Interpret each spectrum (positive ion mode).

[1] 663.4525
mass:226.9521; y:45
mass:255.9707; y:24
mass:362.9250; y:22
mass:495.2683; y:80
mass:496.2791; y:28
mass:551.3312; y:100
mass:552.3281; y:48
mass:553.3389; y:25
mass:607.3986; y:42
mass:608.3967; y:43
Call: Tentatively Tris(2,4-di-tert-butylphenyl)phosphate, CC(C)(C)c1ccc(OP(=O)(Oc2ccc(C(C)(C)C)cc2C(C)(C)C)Oc2ccc(C(C)(C)C)cc2C(C)(C)C)c(C(C)(C)C)c1 or a related isomer (C42H63O4P, [M+H]+). Some main peaks are unassigned, so the spectrum may be mixed. tR 11.9 min.

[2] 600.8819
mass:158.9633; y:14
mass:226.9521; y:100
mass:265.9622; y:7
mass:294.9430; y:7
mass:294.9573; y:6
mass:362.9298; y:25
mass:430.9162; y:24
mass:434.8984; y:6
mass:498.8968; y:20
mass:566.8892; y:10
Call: Reads as inorganic or metal-containing ion. (p = 0.80). tR 12.4 min.

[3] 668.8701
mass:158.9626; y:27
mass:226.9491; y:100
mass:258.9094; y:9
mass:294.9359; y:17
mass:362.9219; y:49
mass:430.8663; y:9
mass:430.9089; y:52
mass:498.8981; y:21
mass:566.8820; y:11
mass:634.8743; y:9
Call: Reads as inorganic or metal-containing ion. (p = 0.80). tR 12.2 min.

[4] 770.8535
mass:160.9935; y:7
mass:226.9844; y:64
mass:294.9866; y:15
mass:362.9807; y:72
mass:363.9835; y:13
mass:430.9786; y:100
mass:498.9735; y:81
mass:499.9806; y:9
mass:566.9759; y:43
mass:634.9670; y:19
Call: Probably not a sample metabolite as such: salt cluster ion, C11H7O18F6Na10+. A better scan would help confirm this. (p = 0.88). tR 11.6 min.

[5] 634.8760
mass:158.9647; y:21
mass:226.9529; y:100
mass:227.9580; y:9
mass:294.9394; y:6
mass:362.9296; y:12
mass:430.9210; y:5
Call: Reads as inorganic or metal-containing ion. (p = 0.80). tR 10.9 min.

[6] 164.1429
mass:93.0773; y:15
mass:119.0697; y:17
mass:120.0808; y:21; ion:C8H10N+
mass:121.0881; y:31
mass:134.0960; y:99; ion:C9H12N+
mass:135.1025; y:100
mass:136.1072; y:31
mass:147.1042; y:15
mass:149.1207; y:43
mass:162.1262; y:17
Call: C11H18N+; most likely C11H17N as [M+H]+. No structure assigned. (p = 0.89). tR 11.1 min.

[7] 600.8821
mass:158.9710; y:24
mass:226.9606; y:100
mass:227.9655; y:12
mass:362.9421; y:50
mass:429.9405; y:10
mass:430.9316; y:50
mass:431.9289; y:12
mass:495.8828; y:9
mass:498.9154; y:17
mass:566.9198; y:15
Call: Reads as inorganic or metal-containing ion. (p = 0.80). tR 11.8 min.

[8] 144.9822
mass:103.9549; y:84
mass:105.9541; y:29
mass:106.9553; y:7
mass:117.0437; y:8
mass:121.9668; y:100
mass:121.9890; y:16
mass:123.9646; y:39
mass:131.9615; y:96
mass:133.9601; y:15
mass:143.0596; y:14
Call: Reads as inorganic or metal-containing ion. (p = 0.80). tR 10.8 min.

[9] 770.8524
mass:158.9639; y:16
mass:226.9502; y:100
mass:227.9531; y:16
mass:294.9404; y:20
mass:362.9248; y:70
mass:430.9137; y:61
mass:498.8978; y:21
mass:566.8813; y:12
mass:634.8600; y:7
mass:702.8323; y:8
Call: Probably not a sample metabolite as such: salt cluster ion, C11H7O18F6Na10+. (p = 0.90). tR 11.0 min.

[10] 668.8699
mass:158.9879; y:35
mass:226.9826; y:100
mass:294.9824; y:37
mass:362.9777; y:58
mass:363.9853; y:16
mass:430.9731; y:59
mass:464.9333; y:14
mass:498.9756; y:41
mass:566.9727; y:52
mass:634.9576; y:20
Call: Reads as inorganic or metal-containing ion. A better scan would help confirm this. (p = 0.70). tR 11.6 min.

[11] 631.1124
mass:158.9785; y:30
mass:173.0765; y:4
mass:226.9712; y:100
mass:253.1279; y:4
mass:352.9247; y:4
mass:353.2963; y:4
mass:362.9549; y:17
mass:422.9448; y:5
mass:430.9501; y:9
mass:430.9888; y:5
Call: Reads as inorganic or metal-containing ion. A better scan would help confirm this. (p = 0.68). tR 11.7 min.

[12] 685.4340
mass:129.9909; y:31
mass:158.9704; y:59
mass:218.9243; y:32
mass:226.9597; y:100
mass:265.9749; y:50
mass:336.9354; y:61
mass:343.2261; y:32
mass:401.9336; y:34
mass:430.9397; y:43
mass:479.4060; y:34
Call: Ion formula probably C42H63NaO4P+. This ion alone may not settle the call. tR 11.8 min.

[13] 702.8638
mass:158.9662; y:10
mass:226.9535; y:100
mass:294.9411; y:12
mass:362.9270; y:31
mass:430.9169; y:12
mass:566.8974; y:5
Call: Probably not a sample metabolite as such: salt cluster ion, C7H14O21P2Na9+. A better scan would help confirm this. (p = 0.80). tR 11.0 min.

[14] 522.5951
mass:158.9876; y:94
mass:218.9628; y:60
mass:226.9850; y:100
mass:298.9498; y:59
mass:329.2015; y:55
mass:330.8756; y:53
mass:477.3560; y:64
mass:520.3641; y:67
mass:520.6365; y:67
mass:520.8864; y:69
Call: Ion formula probably C36H76N+. A better scan would help confirm this. tR 11.6 min.

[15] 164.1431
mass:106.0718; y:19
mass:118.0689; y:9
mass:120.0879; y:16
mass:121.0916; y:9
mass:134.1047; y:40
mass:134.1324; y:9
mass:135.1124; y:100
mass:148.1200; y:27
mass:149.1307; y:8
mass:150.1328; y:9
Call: Ion formula probably C11H18N+. A better scan would help confirm this. Some main peaks are unassigned, so the spectrum may be mixed. tR 10.6 min.

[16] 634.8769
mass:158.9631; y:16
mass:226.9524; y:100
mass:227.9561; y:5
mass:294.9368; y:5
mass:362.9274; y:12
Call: Reads as inorganic or metal-containing ion. (p = 0.80). tR 12.0 min.

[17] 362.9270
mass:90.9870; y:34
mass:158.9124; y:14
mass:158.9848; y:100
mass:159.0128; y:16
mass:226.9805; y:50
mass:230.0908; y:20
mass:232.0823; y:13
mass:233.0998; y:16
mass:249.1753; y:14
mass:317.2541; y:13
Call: Reads as inorganic or metal-containing ion. A better scan would help confirm this. (p = 0.74). tR 11.6 min.

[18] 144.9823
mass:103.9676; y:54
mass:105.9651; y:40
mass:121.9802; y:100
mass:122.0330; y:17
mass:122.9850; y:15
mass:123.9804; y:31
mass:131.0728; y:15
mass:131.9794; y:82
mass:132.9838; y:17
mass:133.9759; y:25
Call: Reads as inorganic or metal-containing ion. (p = 0.80). tR 12.4 min.

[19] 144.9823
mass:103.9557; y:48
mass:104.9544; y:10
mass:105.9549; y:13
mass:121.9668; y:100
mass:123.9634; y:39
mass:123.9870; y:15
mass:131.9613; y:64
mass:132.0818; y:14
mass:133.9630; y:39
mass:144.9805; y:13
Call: Reads as inorganic or metal-containing ion. (p = 0.80). tR 11.3 min.

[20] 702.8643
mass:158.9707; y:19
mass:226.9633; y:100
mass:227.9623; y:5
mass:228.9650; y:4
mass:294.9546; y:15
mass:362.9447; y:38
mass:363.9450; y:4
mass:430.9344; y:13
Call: Probably not a sample metabolite as such: salt cluster ion, C7H14O21P2Na9+. A better scan would help confirm this. (p = 0.66). tR 11.5 min.

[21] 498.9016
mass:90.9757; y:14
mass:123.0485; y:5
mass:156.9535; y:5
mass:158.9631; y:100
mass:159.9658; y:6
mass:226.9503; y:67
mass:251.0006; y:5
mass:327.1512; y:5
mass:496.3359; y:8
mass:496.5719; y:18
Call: Reads as inorganic or metal-containing ion. (p = 0.80). tR 10.9 min.

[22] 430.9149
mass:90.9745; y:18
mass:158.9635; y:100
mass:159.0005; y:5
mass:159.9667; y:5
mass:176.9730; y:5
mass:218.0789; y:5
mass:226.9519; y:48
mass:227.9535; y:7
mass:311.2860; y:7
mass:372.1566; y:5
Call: Reads as inorganic or metal-containing ion. (p = 0.80). tR 11.4 min.

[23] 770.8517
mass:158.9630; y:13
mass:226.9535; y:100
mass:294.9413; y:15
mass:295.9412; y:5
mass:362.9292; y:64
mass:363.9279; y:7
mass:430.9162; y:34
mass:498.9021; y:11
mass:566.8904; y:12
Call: Probably not a sample metabolite as such: salt cluster ion, C11H7O18F6Na10+. (p = 0.90). tR 12.1 min.

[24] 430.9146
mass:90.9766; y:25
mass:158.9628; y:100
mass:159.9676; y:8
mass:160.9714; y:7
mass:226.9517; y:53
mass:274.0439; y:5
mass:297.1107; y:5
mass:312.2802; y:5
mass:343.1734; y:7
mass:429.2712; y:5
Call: Reads as inorganic or metal-containing ion. (p = 0.80). tR 12.0 min.

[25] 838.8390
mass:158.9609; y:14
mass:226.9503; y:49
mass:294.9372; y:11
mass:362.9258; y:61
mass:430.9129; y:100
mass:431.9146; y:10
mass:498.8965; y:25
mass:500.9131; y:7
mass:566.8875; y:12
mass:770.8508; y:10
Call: Probably not a sample metabolite as such: salt cluster ion, C12H8O20F6Na11+. (p = 0.92). tR 11.0 min.

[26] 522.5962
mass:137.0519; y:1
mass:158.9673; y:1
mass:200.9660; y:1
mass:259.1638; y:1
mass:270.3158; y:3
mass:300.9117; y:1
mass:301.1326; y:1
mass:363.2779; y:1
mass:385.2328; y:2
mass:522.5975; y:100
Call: Ion formula probably C36H76N+. tR 12.3 min.

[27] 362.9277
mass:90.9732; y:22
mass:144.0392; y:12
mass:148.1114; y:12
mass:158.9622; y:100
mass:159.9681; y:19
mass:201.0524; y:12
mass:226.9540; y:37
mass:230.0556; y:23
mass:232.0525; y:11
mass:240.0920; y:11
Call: Reads as inorganic or metal-containing ion. (p = 0.80). tR 12.2 min.

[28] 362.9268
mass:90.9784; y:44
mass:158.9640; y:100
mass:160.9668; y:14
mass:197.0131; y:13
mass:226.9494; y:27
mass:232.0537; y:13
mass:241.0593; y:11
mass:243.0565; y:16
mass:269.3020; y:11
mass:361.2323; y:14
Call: Reads as inorganic or metal-containing ion. A better scan would help confirm this. (p = 0.78). tR 11.1 min.

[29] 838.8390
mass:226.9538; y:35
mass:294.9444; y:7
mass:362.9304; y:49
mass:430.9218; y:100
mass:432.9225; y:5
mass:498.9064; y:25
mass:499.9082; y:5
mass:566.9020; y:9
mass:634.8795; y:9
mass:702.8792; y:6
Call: Probably not a sample metabolite as such: salt cluster ion, C12H8O20F6Na11+. A better scan would help confirm this. (p = 0.87). tR 12.1 min.

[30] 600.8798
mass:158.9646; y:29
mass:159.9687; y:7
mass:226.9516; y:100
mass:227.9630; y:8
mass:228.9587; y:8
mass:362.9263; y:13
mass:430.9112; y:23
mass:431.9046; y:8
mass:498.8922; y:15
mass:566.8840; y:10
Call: Reads as inorganic or metal-containing ion. A better scan would help confirm this. (p = 0.71). tR 11.3 min.

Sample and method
Organism listed for the study: Scleractinia
Acquired on: maXis
Preparation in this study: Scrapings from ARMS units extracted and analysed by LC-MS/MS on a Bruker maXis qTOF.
Study design: Scrapings from autonomous reef monitoring structures (ARMS) deployed around Papua New Guinea along a known pH gradient were profiled by LC-MS. The study aims to relate the metabolomes of the reef communities to the pH gradient.
Setting: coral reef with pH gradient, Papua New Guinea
Material: ARMS unit scrapings
Method: maXis qTOF LC-MS
Dataset: Papua New Guinea pH gradient ARMS
Accession: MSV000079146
